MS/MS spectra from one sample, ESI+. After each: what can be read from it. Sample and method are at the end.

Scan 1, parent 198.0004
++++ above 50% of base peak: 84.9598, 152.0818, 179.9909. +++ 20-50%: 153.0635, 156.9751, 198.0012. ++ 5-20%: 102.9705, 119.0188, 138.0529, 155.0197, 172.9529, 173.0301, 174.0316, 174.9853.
Mass differences fit H2O to 179.9909. Observed at 13 s.

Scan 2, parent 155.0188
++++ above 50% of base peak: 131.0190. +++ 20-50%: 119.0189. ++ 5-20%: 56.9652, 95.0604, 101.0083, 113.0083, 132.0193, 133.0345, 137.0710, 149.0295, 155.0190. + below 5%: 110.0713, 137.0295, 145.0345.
Mass differences fit C2H2O to 113.0083. Observed at 18 s.

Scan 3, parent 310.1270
++++ above 50% of base peak: 310.1294 [precursor]. +++ 20-50%: 84.0809 [C5H10N+], 120.0811 [C8H10N+], 136.0757 [C8H10NO+], 264.1242 [C14H18NO4+ loss of CH2O2], 292.1201. ++ 5-20%: 70.0655 [C4H8N+], 85.0285 [C4H5O2+], 97.0285 [C5H5O2+], 99.0444 [C5H7O2+], 132.0810 [C9H10N+], 166.0863 [C9H12NO2+], 173.0125, 191.0227.
Tentative composition C15H20NO6+. Observed at 26 s.

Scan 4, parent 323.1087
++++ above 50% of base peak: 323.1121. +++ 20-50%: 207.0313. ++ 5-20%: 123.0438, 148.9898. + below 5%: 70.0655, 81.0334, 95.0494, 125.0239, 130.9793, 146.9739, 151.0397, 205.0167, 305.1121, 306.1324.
Likely siloxane background ion. Observed at 35 s.

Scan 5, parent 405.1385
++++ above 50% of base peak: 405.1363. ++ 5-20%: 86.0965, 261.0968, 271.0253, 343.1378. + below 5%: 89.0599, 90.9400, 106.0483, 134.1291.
By mass alone: 134.1291 C5H16N3O+, 89.0599 C4H9O2+, 86.0965 C5H12N+. Possible markers: 89.0599 (polyethylene glycol unit), 86.0965 (leucine or isoleucine immonium). Observed at 38 s.

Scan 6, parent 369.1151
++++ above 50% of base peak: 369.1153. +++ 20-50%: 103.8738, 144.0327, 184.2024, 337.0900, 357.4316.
Tentative composition C15H22NaO9+. Another ion of the same compound would help confirm this. Observed at 84 s.

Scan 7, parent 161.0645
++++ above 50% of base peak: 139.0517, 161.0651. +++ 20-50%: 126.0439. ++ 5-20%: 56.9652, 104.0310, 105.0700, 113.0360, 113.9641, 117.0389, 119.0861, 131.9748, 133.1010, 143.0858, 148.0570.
Not annotated. Observed at 100 s.

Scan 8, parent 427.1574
++++ above 50% of base peak: 150.0776 [C6H8N5+]. +++ 20-50%: 241.0159, 259.0266. ++ 5-20%: 295.1148 [C11H15N6O4+]. + below 5%: 70.0654, 84.0809, 243.0539.
Tentatively CC(O)C(NC(=O)N(C)c1ncnc2c1ncn2C1OC(CO)C(O)C1O)C(=O)O (C16H22N6O8, [M+H]+). Likely class: Purine nucleosides. Observed at 143 s.
Ranked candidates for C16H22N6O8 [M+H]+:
  CC(O)C(NC(=O)N(C)c1ncnc2c1ncn2C1OC(CO)C(O)C1O)C(=O)O: 64%
  CN(C(=O)NC1OCC(O)C1O)c1ncnc2c1ncn2C1OC(CO)C(O)C1O: 4%
  CC(O)C(NC(=O)N(C)c1ncnc2c1ncn2C1(CO)OCC(O)C1O)C(=O)O: 3%
  other: 29%

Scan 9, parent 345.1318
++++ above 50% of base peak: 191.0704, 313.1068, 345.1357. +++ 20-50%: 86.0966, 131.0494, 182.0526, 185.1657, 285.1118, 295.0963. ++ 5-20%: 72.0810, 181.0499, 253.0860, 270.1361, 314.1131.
Mass differences fit CH4O to 313.1068, C2H4O2 to 285.1118. By mass alone: 86.0966 C5H12N+, 72.0810 C4H10N+. Possible markers: 86.0966 (leucine or isoleucine immonium). Observed at 175 s.

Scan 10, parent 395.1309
++++ above 50% of base peak: 395.1316 [precursor]. +++ 20-50%: 233.0785 [C11H14NaO4+]. + below 5%: 70.0654, 71.0495 [C4H7O+], 86.0966, 95.0493 [C6H7O+], 120.0811, 125.0964 [C8H13O+], 131.0858 [C10H11+], 253.1041 [C11H18NaO5+], 260.1490, 261.1534, 262.1563, 377.1968.
Tentative composition C17H24NaO9+. Observed at 181 s.

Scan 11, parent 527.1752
++++ above 50% of base peak: 181.0496 [C9H9O4+]. ++ 5-20%: 527.1748 [precursor]. + below 5%: 70.0654, 86.0967, 140.0468, 155.0705, 182.0535, 184.0738, 185.0815 [C9H13O4+], 192.0402, 273.2639, 325.0931, 451.1087.
Tentatively COc1cc(C(=O)OCC2OC(Oc3cc(OC)c(OC)c(OC)c3)C(O)C(O)C2O)cc(OC)c1O or a related isomer (C24H30O13, [M+H]+). Likely class: Tannins. Observed at 193 s.
Ranked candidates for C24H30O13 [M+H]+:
  COc1cc(C(=O)OCC2OC(Oc3cc(OC)c(OC)c(OC)c3)C(O)C(O)C2O)cc(OC)c1O: 12%
  COc1cc(OC)c(OC2OC(COC(=O)c3cc(OC)c(O)c(OC)c3)C(O)C(O)C2O)c(OC)c1 (in silico): 4%
  other: 84%

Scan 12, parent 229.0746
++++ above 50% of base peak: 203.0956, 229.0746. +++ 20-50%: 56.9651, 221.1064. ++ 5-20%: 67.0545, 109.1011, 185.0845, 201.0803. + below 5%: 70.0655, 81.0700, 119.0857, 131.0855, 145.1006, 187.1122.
Mass differences fit CO to 201.0803, CO2 to 185.0845. By mass alone: 119.0857 C9H11+, 109.1011 C8H13+, 81.0700 C6H9+, 70.0655 C4H8N+, 67.0545 C5H7+. Observed at 238 s.

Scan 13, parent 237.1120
++++ above 50% of base peak: 177.0911 [C11H13O2+ loss of C2H4O2], 219.1018 [C13H15O3+ loss of H2O]. +++ 20-50%: 237.1119 [precursor]. ++ 5-20%: 81.0701 [C6H9+], 93.0700 [C7H9+], 95.0491 [C6H7O+], 95.0857 [C7H11+], 107.0857 [C8H11+], 109.0647 [C7H9O+], 121.1014 [C9H13+], 123.0805 [C8H11O+], 135.0806 [C9H11O+], 173.1324, 219.1360.
Tentative composition C13H17O4+. This spectrum alone may not be enough to confirm it. Observed at 244 s.

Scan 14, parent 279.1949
++++ above 50% of base peak: 59.0497 [C3H7O+], 81.0701 [C6H9+], 95.0856 [C7H11+], 105.0335 [C7H5O+], 197.0122, 258.1012. +++ 20-50%: 67.0547 [C5H7+], 69.0702 [C5H9+], 93.0700 [C7H9+], 107.0857 [C8H11+], 109.1012 [C8H13+], 121.1009 [C9H13+], 135.1169 [C10H15+], 149.1327 [C11H17+].
C17H27O3+; most likely C17H26O3 as [M+H]+. No structure assigned. Observed at 253 s.

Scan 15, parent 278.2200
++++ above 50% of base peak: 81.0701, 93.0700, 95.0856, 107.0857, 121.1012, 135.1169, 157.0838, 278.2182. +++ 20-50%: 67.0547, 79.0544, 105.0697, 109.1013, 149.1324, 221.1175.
By mass alone: 109.1013 C8H13+, 95.0856 C7H11+, 81.0701 C6H9+, 67.0547 C5H7+. Observed at 268 s.

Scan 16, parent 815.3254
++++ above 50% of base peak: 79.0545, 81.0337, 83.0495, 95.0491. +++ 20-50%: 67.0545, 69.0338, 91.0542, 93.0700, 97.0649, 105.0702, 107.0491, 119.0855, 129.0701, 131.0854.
By mass alone: 131.0854 C10H11+, 129.0701 C10H9+, 119.0855 C9H11+, 107.0491 C7H7O+, 105.0702 C8H9+, 97.0649 C6H9O+, 95.0491 C6H7O+, 93.0700 C7H9+, 91.0542 C7H7+, 83.0495 C5H7O+, 81.0337 C5H5O+, 79.0545 C6H7+, 69.0338 C4H5O+, 67.0545 C5H7+. Possible markers: 91.0542 (benzyl or tropylium). Observed at 275 s.

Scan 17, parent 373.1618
++++ above 50% of base peak: 373.1618 [precursor]. ++ 5-20%: 79.0541 [C6H7+], 81.0700 [C6H9+], 83.0858 [C6H11+], 93.0700 [C7H9+], 95.0855 [C7H11+], 99.0441 [C5H7O2+], 105.0700 [C8H9+], 107.0854 [C8H11+], 119.0854 [C9H11+], 123.0802 [C8H11O+], 145.1010 [C11H13+], 153.0915 [C9H13O2+], 227.0597.
Tentative composition C19H26NaO6+. Observed at 277 s.

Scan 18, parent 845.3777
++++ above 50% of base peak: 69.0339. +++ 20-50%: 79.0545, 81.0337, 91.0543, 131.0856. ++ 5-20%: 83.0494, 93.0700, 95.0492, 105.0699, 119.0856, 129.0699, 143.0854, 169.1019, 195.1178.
By mass alone: 169.1019 C13H13+, 143.0854 C11H11+, 131.0856 C10H11+, 129.0699 C10H9+, 119.0856 C9H11+, 105.0699 C8H9+, 95.0492 C6H7O+, 93.0700 C7H9+, 91.0543 C7H7+, 83.0494 C5H7O+, 81.0337 C5H5O+, 79.0545 C6H7+, 69.0339 C4H5O+. Possible markers: 91.0543 (benzyl or tropylium). Observed at 296 s.

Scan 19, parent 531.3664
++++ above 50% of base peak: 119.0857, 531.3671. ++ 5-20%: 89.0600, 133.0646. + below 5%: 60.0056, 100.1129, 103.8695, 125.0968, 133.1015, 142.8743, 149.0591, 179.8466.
Ranked ion formulas (unconfirmed): C32H51O6+ 0.72. The first would be C32H50O6 as [M+H]+. Under C32H51O6+: peaks explained: 149.0591 C9H9O2+, 133.1015 C10H13+, 133.0646 C9H9O+, 125.0968 C8H13O+, 119.0857 C9H11+. Observed at 333 s.

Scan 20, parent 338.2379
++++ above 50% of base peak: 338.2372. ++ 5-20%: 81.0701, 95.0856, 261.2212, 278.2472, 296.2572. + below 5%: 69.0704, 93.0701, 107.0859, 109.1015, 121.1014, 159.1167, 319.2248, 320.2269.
Tentative composition C18H34NaO4+. The selected precursor is its M+1 isotope peak. Observed at 339 s.

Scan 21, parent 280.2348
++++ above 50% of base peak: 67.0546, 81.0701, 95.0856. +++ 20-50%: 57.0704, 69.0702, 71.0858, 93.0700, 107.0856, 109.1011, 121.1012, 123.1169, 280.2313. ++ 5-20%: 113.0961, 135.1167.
The ion is C18H31O2+. Likely class: Fatty Acyls. The selected precursor is its M+1 isotope peak. Observed at 342 s.

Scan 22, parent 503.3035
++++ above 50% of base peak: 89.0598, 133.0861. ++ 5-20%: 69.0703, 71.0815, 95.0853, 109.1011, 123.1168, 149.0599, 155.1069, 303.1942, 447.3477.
Ranked ion formulas (unconfirmed): C22H47O12+ 0.15. By mass alone: 155.1069 C9H15O2+, 133.0861 C6H13O3+, 123.1168 C9H15+, 109.1011 C8H13+, 95.0853 C7H11+, 89.0598 C4H9O2+, 69.0703 C5H9+. Possible markers: 133.0861 (polyethylene glycol unit), 89.0598 (polyethylene glycol unit). Observed at 355 s.

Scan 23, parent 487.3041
++++ above 50% of base peak: 149.0598 [C9H9O2+]. +++ 20-50%: 105.0337 [C7H5O+]. ++ 5-20%: 81.0697 [C6H9+], 89.0595, 93.0696 [C7H9+], 95.0857 [C7H11+], 107.0855 [C8H11+], 161.1325 [C12H17+], 207.0380, 253.1803 [C15H25O3+], 277.2154 [C18H29O2+], 278.2164, 321.2444. + below 5%: 109.0252.
Tentative composition C29H43O6+. Observed at 356 s.

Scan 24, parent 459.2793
++++ above 50% of base peak: 89.0598 [C4H9O2+]. +++ 20-50%: 133.0861 [C6H13O3+]. ++ 5-20%: 93.0697 [C7H9+], 95.0855 [C7H11+], 104.1128, 109.1014 [C8H13+], 123.1159 [C9H15+], 135.1161 [C10H15+], 137.1328 [C10H17+], 146.1452, 149.0604 [C9H9O2+], 177.1126 [C8H17O4+]. + below 5%: 51.9999, 226.2697.
Likely decaethylene glycol, OCCOCCOCCOCCOCCOCCOCCOCCOCCOCCO or a close isomer (C20H42O11, [M+H]+). Likely class: Organooxygen compounds. Observed at 357 s.
Ranked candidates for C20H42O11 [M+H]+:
  decaethylene glycol, OCCOCCOCCOCCOCCOCCOCCOCCOCCOCCO: 43%
  other: 57%

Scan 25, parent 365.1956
++++ above 50% of base peak: 149.0598 [C9H9O2+]. +++ 20-50%: 155.1067 [C9H15O2+], 199.1327 [C11H19O3+]. ++ 5-20%: 71.0489 [C4H7O+], 81.0704 [C6H9+], 95.0857 [C7H11+], 109.1008 [C8H13+], 136.9713, 155.0702 [C8H11O3+], 160.1175, 200.1364, 241.1261, 261.1189, 343.1592.
C20H29O6+; most likely C20H28O6 as [M+H]+. No structure assigned. Likely class: Benzene and substituted derivatives. Observed at 375 s.

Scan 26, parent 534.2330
++++ above 50% of base peak: 149.0597 [C9H9O2+]. ++ 5-20%: 57.0703 [C4H9+], 83.0489 [C5H7O+], 87.0444 [C4H7O2+], 89.0599 [C4H9O2+], 105.0338 [C7H5O+], 123.0706, 133.0860 [C6H13O3+], 193.0856 [C11H13O3+], 198.8161, 455.0505.
C27H36NO10+; most likely C27H32O10 as [M+NH4]+. No structure assigned. Likely class: Benzene and substituted derivatives. Observed at 375 s.
Ranked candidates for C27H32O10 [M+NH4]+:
  O=C(CCCC(=O)OCCOCCOC(=O)c1ccccc1)OCCOCCOC(=O)c1ccccc1 (in silico): 17%
  CC(CC(=O)OCCOCCOC(=O)c1ccccc1)C(=O)OCCOCCOC(=O)c1ccccc1 (in silico): 3%
  other: 80%

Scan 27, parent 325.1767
++++ above 50% of base peak: 156.9897 [C2H6O6P+]. +++ 20-50%: 138.9791 [C2H4O5P+], 213.0523 [C6H14O6P+]. ++ 5-20%: 98.9842 [H4O4P+], 228.1602.
C14H30O6P+; most likely C14H29O6P as [M+H]+. No structure assigned. Likely class: Organic phosphonic acids and derivatives. Observed at 379 s.

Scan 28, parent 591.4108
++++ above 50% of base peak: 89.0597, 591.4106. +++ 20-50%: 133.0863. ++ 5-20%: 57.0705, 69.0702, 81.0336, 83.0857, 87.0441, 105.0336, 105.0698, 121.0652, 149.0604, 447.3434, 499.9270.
Ranked ion formulas (unconfirmed): C31H59O10+ 0.55. The first would be C31H58O10 as [M+H]+. Under C31H59O10+: assigned ions: 149.0604 C9H9O2+, 133.0863 C6H13O3+, 121.0652 C8H9O+, 105.0698 C8H9+, 105.0336 C7H5O+, 89.0597 C4H9O2+, 87.0441 C4H7O2+, 83.0857 C6H11+, 81.0336 C5H5O+, 69.0702 C5H9+, 57.0705 C4H9+. Observed at 382 s.

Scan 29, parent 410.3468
++++ above 50% of base peak: 57.0704 [C4H9+], 85.1013 [C6H13+], 89.0597, 133.0861. +++ 20-50%: 71.0859 [C5H11+], 239.1492 [C10H23O6+], 393.3193. ++ 5-20%: 97.1012 [C7H13+], 149.0602, 177.1123, 197.2336, 218.8580, 227.1655, 367.2075.
Tentatively 2-[2-[2-[2-(2-undecoxyethoxy)ethoxy]ethoxy]ethoxy]ethanol, CCCCCCCCCCCOCCOCCOCCOCCOCCO or a related isomer (C21H44O6, [M+NH4]+). Likely class: Organooxygen compounds. Observed at 384 s.
Ranked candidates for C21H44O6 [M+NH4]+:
  2-[2-[2-[2-(2-undecoxyethoxy)ethoxy]ethoxy]ethoxy]ethanol, CCCCCCCCCCCOCCOCCOCCOCCOCCO: 57%
  CC(C)CCCCCCCCOCCOCCOCCOCCOCCO: 6%
  CCCCCCCC(C)CCOCCOCCOCCOCCOCCO: 5%
  CCC(C)CCCCCCCOCCOCCOCCOCCOCCO: 5%
  other: 27%

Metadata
Species: Homo sapiens
MS platform: Q Exactive
Extract: 100% water
Material: feces
Method: C18 RP-UHPLC Q Exactive positive
Swab type: S2
Dataset: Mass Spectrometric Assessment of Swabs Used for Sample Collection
Keywords: Swab, metabolomics, GNPS, feces
Repository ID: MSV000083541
